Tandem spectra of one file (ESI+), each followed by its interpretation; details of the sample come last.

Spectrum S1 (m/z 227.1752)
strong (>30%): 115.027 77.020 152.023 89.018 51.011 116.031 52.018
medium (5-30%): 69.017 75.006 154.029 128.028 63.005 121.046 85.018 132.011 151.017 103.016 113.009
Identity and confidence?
Tentative composition C12H23N2O2+. A better scan would help confirm this. Much of the strong signal is not assigned to this ion. It comes off at 1.5 min.

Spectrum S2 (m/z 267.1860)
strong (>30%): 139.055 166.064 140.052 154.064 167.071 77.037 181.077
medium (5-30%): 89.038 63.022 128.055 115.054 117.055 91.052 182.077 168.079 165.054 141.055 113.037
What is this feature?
Likely calcium adduct ion: CaC14H29NO+. It comes off at 1.7 min.

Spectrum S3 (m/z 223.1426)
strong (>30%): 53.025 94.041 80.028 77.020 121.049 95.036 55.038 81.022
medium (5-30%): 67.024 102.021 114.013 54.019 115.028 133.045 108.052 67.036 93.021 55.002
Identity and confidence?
Tentative composition C12H19N2O2+. A better scan would help confirm this. Much of the strong signal is not assigned to this ion. It comes off at 1.6 min.

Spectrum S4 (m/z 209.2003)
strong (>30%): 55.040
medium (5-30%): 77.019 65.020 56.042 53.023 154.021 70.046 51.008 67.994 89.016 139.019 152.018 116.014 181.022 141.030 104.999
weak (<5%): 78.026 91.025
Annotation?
The ion is C13H25N2+. A better scan would help confirm this. Much of the strong signal is not assigned to this ion. It comes off at 1.5 min.

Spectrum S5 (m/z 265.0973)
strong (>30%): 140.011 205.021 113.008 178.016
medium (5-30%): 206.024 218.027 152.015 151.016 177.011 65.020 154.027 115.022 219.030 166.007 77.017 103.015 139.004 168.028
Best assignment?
Tentative composition C16H13N2O2+. A better scan would help confirm this. Much of the strong signal is not assigned to this ion. It comes off at 1.3 min.

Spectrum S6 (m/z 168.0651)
strong (>30%): 55.042 51.011 96.023 72.029
medium (5-30%): 50.003 [C3N+] 65.010 53.026 54.023 115.035 113.011 65.024 [CH5O3+] 87.002 55.032 64.004 71.044 52.020 [C3H2N+] 56.024 69.987
Best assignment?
Tentative composition C8H10NO3+. It comes off at 1.5 min.

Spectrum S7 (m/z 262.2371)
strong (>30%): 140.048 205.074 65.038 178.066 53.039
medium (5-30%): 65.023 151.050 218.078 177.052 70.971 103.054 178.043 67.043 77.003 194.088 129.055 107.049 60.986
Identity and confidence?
Tentative composition C14H32NO3+. A better scan would help confirm this. Much of the strong signal is not assigned to this ion. It comes off at 1.4 min.

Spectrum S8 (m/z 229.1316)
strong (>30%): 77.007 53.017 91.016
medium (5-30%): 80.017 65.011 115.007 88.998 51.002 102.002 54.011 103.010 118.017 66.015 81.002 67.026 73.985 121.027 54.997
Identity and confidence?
Tentative composition C14H17N2O+. A better scan would help confirm this. Much of the strong signal is not assigned to this ion. It comes off at 1.6 min.

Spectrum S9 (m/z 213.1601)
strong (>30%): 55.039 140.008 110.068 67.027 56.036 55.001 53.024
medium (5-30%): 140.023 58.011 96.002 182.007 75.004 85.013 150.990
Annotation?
Tentative composition C11H21N2O2+. A better scan would help confirm this. Much of the strong signal is not assigned to this ion. It comes off at 1.3 min.

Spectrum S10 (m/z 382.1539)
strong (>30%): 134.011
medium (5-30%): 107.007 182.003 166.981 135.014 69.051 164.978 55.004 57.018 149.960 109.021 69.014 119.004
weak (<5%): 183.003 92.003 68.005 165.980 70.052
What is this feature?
[M+H]+ of C16H23N5O4S; best candidate, uncertain: CSc1nc(NCC=C(C)C)c2ncn(C3OC(CO)C(O)C3O)c2n1. Class: Purine nucleosides. A better scan would help confirm this. It comes off at 1.6 min.
Ranked candidates for C16H23N5O4S [M+H]+: CSc1nc(NCC=C(C)C)c2ncn(C3OC(CO)C(O)C3O)c2n1 58%; not listed 42%

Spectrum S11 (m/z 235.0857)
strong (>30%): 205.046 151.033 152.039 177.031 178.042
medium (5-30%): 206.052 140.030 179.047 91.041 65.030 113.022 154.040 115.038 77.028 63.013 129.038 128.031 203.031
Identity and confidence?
The ion is C15H11N2O+. A better scan would help confirm this. Much of the strong signal is not assigned to this ion. It comes off at 1.4 min.

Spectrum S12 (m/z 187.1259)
strong (>30%): 73.001 51.021 [C4H3+] 55.053 [C4H7+] 56.048 [C3H6N+] 91.053 [C7H7+ loss of C2H12N2S]
medium (5-30%): 79.039 58.058 75.023 102.040 87.020 59.992 117.068 61.007 89.040 [C7H5+ loss of C2H14N2S] 78.043 56.035 71.991 [C2H2NS+] 55.025
Annotation?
Likely formula C9H18N2S ([M+H]+, ion C9H19N2S+). A better scan would help confirm this. It comes off at 1.8 min.

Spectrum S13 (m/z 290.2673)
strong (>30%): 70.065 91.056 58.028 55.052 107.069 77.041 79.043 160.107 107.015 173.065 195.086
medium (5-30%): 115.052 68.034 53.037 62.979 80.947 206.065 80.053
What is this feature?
Tentative composition C16H36NO3+. A better scan would help confirm this. Much of the strong signal is not assigned to this ion. It comes off at 1.7 min.

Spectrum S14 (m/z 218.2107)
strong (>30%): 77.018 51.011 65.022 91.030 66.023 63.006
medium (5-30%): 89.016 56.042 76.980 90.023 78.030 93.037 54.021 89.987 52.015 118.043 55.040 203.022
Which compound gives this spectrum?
Tentative composition C12H28NO2+. A better scan would help confirm this. Much of the strong signal is not assigned to this ion. It comes off at 1.3 min.

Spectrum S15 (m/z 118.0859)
strong (>30%): 51.022 [C4H3+ loss of CH9NO2] 50.015 63.022 62.015 58.065 [C3H8N+ loss of C2H4O2]
medium (5-30%): 64.004 85.007 74.012 61.007 75.019
weak (<5%): 56.059
Identity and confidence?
Tentative composition C5H12NO2+. It comes off at 1.6 min.

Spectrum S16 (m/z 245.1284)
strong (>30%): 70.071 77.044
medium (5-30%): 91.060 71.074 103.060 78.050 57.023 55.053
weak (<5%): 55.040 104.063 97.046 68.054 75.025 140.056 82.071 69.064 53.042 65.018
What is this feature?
Likely formula C14H16N2O2 ([M+H]+, ion C14H17N2O2+). Much of the strong signal is not assigned to this ion. It comes off at 1.3 min.

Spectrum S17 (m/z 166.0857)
strong (>30%): 51.009 77.018
medium (5-30%): 63.007 65.021 50.002 [C3N+] 102.017 88.006 99.988 112.997 91.027
weak (<5%): 89.015 115.023 52.013 54.026 60.990 78.026 87.004 52.991
Which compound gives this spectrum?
Likely formula C9H11NO2 ([M+H]+, ion C9H12NO2+). It comes off at 1.6 min.
Ranked candidates for C9H11NO2 [M+H]+: 4-(Dimethylamino)benzoic acid, CN(C)c1ccc(C(=O)O)cc1 17%; Phenylalanine, NC(Cc1ccccc1)C(=O)O 11%; Methyl 2-(methylamino)benzoate, CNc1ccccc1C(=O)OC 3%; not listed 69%

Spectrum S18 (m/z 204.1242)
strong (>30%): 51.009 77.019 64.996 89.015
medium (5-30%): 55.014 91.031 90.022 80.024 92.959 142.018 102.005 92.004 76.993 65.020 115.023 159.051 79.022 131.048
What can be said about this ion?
Tentative composition C10H14N5+. A better scan would help confirm this. Much of the strong signal is not assigned to this ion. It comes off at 1.5 min.

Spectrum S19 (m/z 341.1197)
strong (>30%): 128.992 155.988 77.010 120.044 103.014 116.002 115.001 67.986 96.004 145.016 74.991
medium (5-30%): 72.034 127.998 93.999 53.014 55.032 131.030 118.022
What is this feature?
Fragments with one fitting formula: 115.001 C4H3O4+, 53.014 C2HN2+. It comes off at 1.6 min.

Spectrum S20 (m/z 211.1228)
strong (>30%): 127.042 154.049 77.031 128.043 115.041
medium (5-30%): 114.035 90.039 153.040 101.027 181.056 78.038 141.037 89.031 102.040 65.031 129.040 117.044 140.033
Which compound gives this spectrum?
Tentative composition C14H15N2+. A better scan would help confirm this. Much of the strong signal is not assigned to this ion. It comes off at 1.3 min.

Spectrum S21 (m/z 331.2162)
strong (>30%): 158.096 [C11H12N+] 299.152 285.134
medium (5-30%): 171.102 300.155 143.073 157.087 156.080 [C11H10N+] 170.097 [C12H12N+] 115.053 [C9H7+] 258.126 [C19H16N+ loss of C4H11N] 144.080 [C10H10N+] 91.053 [C7H7+] 184.112 [C13H14N+] 284.128 243.097 118.062 172.106
Identity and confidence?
[M]+ of C23H27N2; best candidate, uncertain: CN1C(=CC2=[N+](C)c3ccccc3C2(C)C)C(C)(C)c2ccccc21. It comes off at 1.7 min.
Ranked candidates for C23H27N2 [M]+: CN1C(=CC2=[N+](C)c3ccccc3C2(C)C)C(C)(C)c2ccccc21 59%; not listed 41%

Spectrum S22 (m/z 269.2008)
strong (>30%): 80.049 [C5H6N+] 107.061 [C6H7N2+] 168.074
medium (5-30%): 93.059 169.080 65.037 [C5H5+] 166.066 78.041 92.051 [C6H6N+] 118.062 167.068 77.039 [C6H5+] 154.067 108.065 53.038 [C4H5+] 182.089 128.060 129.068 [C10H9+]
Annotation?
Likely formula C18H24N2 ([M+H]+, ion C18H25N2+). A better scan would help confirm this. It comes off at 1.8 min.
Ranked candidates for C18H24N2 [M+H]+: 6PPD, CC(C)CC(C)Nc1ccc(Nc2ccccc2)cc1 22%; 4-N-hexan-2-yl-1-N-phenylbenzene-1,4-diamine, CCCCC(C)Nc1ccc(Nc2ccccc2)cc1 11%; not listed 67%

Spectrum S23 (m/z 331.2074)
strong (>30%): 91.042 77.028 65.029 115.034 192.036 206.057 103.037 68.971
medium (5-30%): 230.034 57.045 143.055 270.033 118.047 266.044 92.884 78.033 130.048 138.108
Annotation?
Fragments with one fitting formula: 57.045 C2H5N2+. It comes off at 1.4 min.

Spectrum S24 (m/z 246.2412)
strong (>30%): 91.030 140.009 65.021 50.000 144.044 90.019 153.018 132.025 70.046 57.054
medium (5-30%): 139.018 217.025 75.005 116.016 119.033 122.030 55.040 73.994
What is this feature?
Tentative composition C14H32NO2+. A better scan would help confirm this. Much of the strong signal is not assigned to this ion. It comes off at 1.6 min.

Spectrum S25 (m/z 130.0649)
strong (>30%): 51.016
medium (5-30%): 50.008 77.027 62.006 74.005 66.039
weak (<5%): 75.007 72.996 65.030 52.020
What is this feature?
Tentative composition C9H8N+. Much of the strong signal is not assigned to this ion. It comes off at 1.4 min.

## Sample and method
Organism: Antarctic bacteria
MS platform: Agilent QTOF
Medium: YES
Dataset: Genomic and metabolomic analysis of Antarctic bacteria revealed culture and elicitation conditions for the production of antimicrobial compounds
Tags: Metabolome, Antarctic, Bacteria
